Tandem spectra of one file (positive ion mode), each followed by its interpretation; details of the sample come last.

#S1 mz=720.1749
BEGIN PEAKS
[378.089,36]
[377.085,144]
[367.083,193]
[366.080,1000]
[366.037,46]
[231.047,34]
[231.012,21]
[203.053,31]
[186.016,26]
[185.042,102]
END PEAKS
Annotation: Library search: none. Ranked ion formulas (unconfirmed): C30H35NNaO18+, score 0.41. Elutes at 104 s.

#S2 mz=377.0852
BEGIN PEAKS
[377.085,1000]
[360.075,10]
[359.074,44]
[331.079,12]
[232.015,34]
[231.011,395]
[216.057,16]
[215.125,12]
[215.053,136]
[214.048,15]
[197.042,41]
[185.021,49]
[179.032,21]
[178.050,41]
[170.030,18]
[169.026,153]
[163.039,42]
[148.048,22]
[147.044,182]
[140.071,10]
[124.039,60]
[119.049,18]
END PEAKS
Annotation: [M+Na]+ of C16H18O9; best candidate, uncertain: Chlorogenic Acid, O=C(C=Cc1ccc(O)c(O)c1)OC1CC(O)(C(=O)O)CC(O)C1O. Class: Organooxygen compounds. Estimated probability 0.60. Elutes at 104 s.
Peak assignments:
377.085 C16H18NaO9+ (precursor)
359.074 C16H16NaO8+ loss of H2O
231.011 C6H8NaO8+ loss of C10H10O
215.053 C7H12NaO6+ loss of C9H6O3
197.042 C7H10NaO5+ loss of C9H8O4
185.021 C9H6NaO3+ loss of C7H12O6
179.032 C7H8NaO4+ loss of C9H10O5
169.026 C9H6NaO2+
163.039 C9H7O3+
147.044 C9H7O2+
119.049 C8H7O+
Possible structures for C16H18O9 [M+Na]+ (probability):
Chlorogenic Acid, O=C(C=Cc1ccc(O)c(O)c1)OC1CC(O)(C(=O)O)CC(O)C1O (0.60)
Cryptochlorogenic acid, O=C(C=Cc1ccc(O)c(O)c1)OC1C(O)CC(O)(C(=O)O)CC1O (0.09)
1-Caffeoylquinic acid, O=C(C=Cc1ccc(O)c(O)c1)OC1(C(=O)O)CC(O)C(O)C(O)C1 (0.03)
not listed (0.28)

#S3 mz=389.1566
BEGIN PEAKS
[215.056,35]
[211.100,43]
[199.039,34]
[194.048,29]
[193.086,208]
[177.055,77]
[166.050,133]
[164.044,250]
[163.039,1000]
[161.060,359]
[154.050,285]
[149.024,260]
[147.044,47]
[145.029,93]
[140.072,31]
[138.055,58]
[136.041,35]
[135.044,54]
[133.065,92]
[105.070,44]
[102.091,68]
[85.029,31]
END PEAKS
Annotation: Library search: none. Ranked ion formulas (unconfirmed): C17H29N2O4S2+, score 0.19. Small ions: 154.050 C7H8NO3+, 138.055 C7H8NO2+, 102.091 C5H12NO+. Elutes at 104 s.

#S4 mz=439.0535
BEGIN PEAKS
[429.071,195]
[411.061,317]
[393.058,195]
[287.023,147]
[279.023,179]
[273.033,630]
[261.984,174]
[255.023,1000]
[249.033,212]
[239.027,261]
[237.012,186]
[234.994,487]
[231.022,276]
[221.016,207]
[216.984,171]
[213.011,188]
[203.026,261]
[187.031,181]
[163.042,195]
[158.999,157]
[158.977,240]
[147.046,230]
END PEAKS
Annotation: Likely metal adduct ion. This scan alone may not settle the call. Estimated probability 0.78. Elutes at 105 s.

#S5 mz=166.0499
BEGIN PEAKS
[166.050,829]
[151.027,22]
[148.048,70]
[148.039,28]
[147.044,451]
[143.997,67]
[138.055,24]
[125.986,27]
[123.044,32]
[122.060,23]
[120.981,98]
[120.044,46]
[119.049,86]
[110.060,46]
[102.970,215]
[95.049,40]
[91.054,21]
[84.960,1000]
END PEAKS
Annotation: Ion formula C8H8NO3+; adduct and structure open. Much of the strong signal is not assigned to this ion. Elutes at 106 s.

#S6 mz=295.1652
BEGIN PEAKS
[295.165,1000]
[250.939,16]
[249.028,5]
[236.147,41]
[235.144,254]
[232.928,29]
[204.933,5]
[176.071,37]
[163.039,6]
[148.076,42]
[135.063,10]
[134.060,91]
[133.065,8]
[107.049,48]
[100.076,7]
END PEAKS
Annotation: [M+H]+ of C15H22N2O4; a weak lead is H-Tyr-Leu-OH, CC(C)CC(NC(=O)C(N)Cc1ccc(O)cc1)C(=O)O or something close to it. Class: Carboxylic acids and derivatives. This scan alone may not settle the call. Estimated probability 0.63. Elutes at 107 s.
Peak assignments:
295.165 C15H23N2O4+ (precursor)
235.144 C13H19N2O2+ loss of C2H4O2
176.071 C10H10NO2+ loss of C5H13NO2
148.076 C9H10NO+ loss of C6H13NO3
134.060 C8H8NO+ loss of C7H15NO3
107.049 C7H7O+ loss of C8H16N2O3
Possible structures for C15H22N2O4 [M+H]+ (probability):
H-Tyr-Leu-OH, CC(C)CC(NC(=O)C(N)Cc1ccc(O)cc1)C(=O)O (0.05)
H-Tyr-Ile-OH, CCC(C)C(NC(=O)C(N)Cc1ccc(O)cc1)C(=O)O (0.05)
CCCCC(NC(=O)C(N)Cc1ccc(O)cc1)C(=O)O (0.03)
not listed (0.87)

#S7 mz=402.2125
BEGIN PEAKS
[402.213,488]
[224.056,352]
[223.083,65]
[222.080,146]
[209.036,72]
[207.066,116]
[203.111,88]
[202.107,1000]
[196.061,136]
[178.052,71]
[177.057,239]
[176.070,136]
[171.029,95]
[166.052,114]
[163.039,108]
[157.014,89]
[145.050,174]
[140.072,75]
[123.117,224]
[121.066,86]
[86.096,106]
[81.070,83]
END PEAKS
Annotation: Ion C19H32NO8+, likely [M+H]+ of C19H31NO8; structure open. Class: Carboxylic acids and derivatives. This scan alone may not settle the call. Estimated probability 0.89. Elutes at 107 s.
Peak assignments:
402.213 C19H32NO8+ (precursor)
207.066 C11H11O4+ loss of C8H21NO4
202.107 C9H16NO4+
196.061 C9H10NO4+
177.057 C13H7N+•
176.070 C10H10NO2+
171.029 C7H7O5+
163.039 C9H7O3+
157.014 C6H5O5+
145.050 C6H9O4+
123.117 C9H15+
86.096 C5H12N+
81.070 C6H9+
Possible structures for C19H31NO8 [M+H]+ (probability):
CC1(C)CC(OC(=O)CCC(=O)O)CC(C)(C)N1CCOC(=O)CCC(=O)O (in silico) (0.18)
not listed (0.82)

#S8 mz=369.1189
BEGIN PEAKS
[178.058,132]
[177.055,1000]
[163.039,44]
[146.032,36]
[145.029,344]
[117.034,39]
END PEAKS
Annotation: [M+H]+ of C17H20O9; best candidate, uncertain: 3-O-Feruloylquinic acid, COc1cc(C=CC(=O)OC2CC(O)(C(=O)O)CC(O)C2O)ccc1O. Class: Organooxygen compounds. Estimated probability 0.68. Elutes at 107 s.
Peak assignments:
177.055 C10H9O3+ loss of C7H12O6
163.039 C9H7O3+
145.029 C9H5O2+
Possible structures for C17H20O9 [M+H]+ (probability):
3-O-Feruloylquinic acid, COc1cc(C=CC(=O)OC2CC(O)(C(=O)O)CC(O)C2O)ccc1O (0.68)
COc1ccc(C=CC(=O)OC2CC(O)(C(=O)O)CC(O)C2O)cc1O (0.08)
4-Feruloylquinic acid, COc1cc(C=CC(=O)OC2C(O)CC(O)(C(=O)O)CC2O)ccc1O (0.04)
not listed (0.20)

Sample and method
Species: Zea mays
Instrument: Q-Exactive
Preparation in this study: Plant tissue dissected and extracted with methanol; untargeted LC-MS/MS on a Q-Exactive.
Treatment: untreated control
Extract: methanol
Material: corn plant tissue
Dataset: Corn-Bacillus Interaction V
Keywords: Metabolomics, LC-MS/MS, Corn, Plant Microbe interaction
